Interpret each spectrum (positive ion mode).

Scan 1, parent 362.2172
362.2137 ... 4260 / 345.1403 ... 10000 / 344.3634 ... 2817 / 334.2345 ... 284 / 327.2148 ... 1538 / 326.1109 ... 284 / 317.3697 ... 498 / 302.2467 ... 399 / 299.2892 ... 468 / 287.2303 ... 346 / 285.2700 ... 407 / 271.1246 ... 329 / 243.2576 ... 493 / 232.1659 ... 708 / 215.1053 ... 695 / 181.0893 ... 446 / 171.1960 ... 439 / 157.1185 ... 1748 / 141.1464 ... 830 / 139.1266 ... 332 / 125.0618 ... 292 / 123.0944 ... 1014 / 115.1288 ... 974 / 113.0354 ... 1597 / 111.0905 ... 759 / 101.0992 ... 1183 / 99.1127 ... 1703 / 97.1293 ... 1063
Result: Composition C17H32NO7+; not identified further. This scan alone may not settle the call. Much of the strong signal is not assigned to this ion. Retention 0.1 min.

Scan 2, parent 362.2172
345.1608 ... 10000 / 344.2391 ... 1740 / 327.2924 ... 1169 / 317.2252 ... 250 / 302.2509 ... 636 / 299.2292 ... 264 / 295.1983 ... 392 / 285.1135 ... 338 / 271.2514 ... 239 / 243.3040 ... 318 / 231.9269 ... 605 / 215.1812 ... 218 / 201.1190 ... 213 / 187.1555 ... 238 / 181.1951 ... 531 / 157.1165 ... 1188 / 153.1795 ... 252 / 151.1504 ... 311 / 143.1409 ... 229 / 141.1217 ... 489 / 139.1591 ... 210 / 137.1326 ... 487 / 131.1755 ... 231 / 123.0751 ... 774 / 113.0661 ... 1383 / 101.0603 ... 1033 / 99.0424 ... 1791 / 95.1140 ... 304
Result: Composition C17H32NO7+; not identified further. This scan alone may not settle the call. Much of the strong signal is not assigned to this ion. Retention 1.4 min.

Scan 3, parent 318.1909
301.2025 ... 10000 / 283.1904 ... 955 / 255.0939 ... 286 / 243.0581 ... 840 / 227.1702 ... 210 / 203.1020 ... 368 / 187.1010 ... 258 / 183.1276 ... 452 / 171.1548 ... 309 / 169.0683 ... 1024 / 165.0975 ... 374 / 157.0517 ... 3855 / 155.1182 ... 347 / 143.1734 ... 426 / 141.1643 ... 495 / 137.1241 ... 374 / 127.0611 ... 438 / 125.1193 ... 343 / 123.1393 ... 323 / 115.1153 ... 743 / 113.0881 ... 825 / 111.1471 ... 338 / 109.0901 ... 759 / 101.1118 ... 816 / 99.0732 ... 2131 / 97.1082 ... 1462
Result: Composition C15H28NO6+; not identified further. This scan alone may not settle the call. Much of the strong signal is not assigned to this ion. Retention 1.4 min.

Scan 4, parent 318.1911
301.1655 ... 10000 "C15H25O6+ loss of NH3" / 283.2525 ... 1096 / 255.1368 ... 248 / 243.1897 ... 661 / 241.2215 ... 278 / 203.1604 ... 270 / 187.2396 ... 302 / 183.1666 ... 392 / 169.1541 ... 1038 / 165.1169 ... 298 / 157.0691 ... 3574 / 155.1219 ... 411 / 143.1440 ... 271 / 141.1621 ... 385 / 137.0986 ... 324 / 127.0404 ... 442 / 125.0729 ... 358 / 123.0859 ... 577 / 115.0741 ... 715 / 113.0567 ... 624 / 111.0847 ... 293 / 109.0854 ... 584 / 101.1102 ... 671 / 99.0846 ... 1741 / 97.0677 ... 1493 / 95.1087 ... 756
Result: Likely formula C15H24O6 ([M+NH4]+, ion C15H28NO6+). This scan alone may not settle the call. Estimated probability 0.87. Retention 0.8 min.

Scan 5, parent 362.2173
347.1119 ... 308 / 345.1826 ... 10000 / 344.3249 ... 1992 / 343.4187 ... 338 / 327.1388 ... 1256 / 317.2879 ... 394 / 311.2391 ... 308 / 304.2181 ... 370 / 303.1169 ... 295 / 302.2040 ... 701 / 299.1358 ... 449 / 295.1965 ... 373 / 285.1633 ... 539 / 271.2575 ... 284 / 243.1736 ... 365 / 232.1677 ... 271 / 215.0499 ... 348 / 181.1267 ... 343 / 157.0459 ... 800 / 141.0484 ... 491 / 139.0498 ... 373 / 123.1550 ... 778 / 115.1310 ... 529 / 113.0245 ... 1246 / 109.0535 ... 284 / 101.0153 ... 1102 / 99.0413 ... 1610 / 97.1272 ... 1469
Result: Composition C17H32NO7+; not identified further. This scan alone may not settle the call. Much of the strong signal is not assigned to this ion. Retention 0.5 min.

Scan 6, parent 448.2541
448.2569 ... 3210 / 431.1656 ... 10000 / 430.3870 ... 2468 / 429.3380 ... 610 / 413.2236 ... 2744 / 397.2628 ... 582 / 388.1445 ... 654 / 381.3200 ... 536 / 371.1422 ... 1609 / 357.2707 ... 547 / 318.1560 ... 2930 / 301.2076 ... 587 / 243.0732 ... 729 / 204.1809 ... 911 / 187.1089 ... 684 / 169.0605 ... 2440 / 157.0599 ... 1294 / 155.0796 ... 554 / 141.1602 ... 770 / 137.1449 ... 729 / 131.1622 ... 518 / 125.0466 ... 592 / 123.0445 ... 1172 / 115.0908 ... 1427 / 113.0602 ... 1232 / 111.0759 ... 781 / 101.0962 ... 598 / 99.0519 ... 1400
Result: Small ions: 169.0605 C7H9N2O3+, 123.0445 C7H7O2+, 113.0602 C6H9O2+, 101.0962 C6H13O+. No confident formula. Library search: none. Retention 0.8 min.

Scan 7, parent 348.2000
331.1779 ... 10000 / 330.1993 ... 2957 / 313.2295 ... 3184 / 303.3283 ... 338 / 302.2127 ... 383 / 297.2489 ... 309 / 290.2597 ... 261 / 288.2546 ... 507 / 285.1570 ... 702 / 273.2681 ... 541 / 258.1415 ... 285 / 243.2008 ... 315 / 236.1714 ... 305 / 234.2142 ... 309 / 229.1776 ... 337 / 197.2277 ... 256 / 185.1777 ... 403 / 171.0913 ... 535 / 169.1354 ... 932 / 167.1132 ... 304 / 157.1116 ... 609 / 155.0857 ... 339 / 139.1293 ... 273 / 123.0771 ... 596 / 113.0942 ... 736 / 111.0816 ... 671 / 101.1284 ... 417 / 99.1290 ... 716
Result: Best ion formula, uncertain: C16H30NO7+. This scan alone may not settle the call. Retention 0.5 min.

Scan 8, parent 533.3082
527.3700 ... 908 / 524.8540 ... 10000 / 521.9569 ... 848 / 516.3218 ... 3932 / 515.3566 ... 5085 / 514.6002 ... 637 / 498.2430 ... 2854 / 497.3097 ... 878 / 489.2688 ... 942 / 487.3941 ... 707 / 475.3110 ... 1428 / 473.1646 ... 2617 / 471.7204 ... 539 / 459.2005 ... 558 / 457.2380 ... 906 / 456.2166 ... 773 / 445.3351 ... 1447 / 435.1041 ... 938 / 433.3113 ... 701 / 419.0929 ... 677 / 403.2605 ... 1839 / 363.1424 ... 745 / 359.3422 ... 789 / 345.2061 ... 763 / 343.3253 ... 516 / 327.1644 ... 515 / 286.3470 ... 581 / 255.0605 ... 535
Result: Best ion formula, uncertain: C30H45O8+. This scan alone may not settle the call. Much of the strong signal is not assigned to this ion. Retention 1.6 min.

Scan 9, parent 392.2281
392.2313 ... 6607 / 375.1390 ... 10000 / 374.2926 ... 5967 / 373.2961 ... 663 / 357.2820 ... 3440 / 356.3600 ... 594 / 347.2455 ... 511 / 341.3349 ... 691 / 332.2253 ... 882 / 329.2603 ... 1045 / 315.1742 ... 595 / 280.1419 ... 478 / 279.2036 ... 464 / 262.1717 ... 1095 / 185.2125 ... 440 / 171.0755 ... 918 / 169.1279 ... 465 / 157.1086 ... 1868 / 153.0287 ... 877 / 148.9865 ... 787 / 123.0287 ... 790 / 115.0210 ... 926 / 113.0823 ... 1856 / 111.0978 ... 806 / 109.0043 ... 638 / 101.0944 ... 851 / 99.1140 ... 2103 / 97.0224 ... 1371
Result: Small ions: 157.1086 C6H13N4O+, 113.0823 C4H9N4+. No confident formula. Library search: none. Retention 0.6 min.

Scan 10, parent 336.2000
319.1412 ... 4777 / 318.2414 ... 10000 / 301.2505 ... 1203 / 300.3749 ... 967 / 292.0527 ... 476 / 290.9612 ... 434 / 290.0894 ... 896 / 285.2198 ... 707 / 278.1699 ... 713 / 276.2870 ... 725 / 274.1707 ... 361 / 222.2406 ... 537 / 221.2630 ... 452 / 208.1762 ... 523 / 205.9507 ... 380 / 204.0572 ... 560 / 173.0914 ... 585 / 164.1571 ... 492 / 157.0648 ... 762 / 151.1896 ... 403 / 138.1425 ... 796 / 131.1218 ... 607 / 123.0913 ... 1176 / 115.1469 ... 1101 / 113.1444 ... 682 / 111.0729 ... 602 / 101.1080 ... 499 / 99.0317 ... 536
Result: Small ions: 173.0914 C7H13N2O3+, 123.0913 C7H11N2+. No confident formula. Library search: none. Retention 0.1 min.

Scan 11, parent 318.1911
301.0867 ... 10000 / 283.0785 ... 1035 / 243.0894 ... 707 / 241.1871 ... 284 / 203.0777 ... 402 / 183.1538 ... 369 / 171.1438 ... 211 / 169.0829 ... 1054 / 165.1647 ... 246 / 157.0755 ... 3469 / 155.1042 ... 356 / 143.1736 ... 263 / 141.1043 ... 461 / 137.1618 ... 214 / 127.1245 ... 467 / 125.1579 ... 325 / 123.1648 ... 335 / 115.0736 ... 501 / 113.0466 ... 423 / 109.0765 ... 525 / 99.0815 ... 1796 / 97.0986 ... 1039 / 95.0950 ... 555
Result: Composition C15H28NO6+; not identified further. This scan alone may not settle the call. Much of the strong signal is not assigned to this ion. Retention 0.1 min.

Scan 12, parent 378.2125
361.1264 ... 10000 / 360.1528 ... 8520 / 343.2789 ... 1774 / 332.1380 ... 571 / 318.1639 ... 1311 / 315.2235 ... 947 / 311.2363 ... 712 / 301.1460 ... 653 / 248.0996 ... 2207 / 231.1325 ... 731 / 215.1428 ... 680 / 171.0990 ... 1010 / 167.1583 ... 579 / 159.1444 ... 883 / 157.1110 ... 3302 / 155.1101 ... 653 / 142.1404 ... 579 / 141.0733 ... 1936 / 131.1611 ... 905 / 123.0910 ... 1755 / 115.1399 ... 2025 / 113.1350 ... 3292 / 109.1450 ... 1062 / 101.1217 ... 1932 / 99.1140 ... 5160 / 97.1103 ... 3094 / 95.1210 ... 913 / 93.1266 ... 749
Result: Best ion formula, uncertain: C17H32NO8+. This scan alone may not settle the call. Much of the strong signal is not assigned to this ion. Retention 1.4 min.

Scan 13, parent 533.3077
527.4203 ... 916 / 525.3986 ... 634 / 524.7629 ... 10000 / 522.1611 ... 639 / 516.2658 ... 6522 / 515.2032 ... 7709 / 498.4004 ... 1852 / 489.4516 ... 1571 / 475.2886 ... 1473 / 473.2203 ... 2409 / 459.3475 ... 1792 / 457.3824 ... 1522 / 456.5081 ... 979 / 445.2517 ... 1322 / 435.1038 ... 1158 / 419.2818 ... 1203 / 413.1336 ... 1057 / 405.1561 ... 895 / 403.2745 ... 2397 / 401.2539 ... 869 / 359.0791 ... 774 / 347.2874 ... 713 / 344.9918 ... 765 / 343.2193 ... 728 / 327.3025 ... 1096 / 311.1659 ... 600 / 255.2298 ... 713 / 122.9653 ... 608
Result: Best ion formula, uncertain: C28H46NaO8+. Retention 0.4 min.

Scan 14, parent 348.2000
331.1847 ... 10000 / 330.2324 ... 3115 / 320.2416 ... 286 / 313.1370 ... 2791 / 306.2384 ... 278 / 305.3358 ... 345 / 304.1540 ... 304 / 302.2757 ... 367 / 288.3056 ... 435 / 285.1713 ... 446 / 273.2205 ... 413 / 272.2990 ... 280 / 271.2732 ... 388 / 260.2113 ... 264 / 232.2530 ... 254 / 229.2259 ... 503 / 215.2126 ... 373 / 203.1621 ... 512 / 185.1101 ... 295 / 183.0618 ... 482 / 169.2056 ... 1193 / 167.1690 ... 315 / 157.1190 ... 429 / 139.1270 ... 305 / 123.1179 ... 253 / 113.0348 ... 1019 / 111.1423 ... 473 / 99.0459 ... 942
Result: Best ion formula, uncertain: C16H30NO7+. This scan alone may not settle the call. Much of the strong signal is not assigned to this ion. Retention 1.3 min.

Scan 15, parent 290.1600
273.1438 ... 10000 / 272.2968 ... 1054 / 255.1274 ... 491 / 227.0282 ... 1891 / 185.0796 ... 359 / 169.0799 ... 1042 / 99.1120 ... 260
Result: Composition C13H24NO6+; not identified further. This scan alone may not settle the call. Much of the strong signal is not assigned to this ion. Retention 0.8 min.

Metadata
Sample origin: Homo sapiens
Acquired on: LTQ Velos ETD
Clinical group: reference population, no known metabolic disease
Method: LC-MS/MS lipidomics positive mode
Material: blood plasma
Project: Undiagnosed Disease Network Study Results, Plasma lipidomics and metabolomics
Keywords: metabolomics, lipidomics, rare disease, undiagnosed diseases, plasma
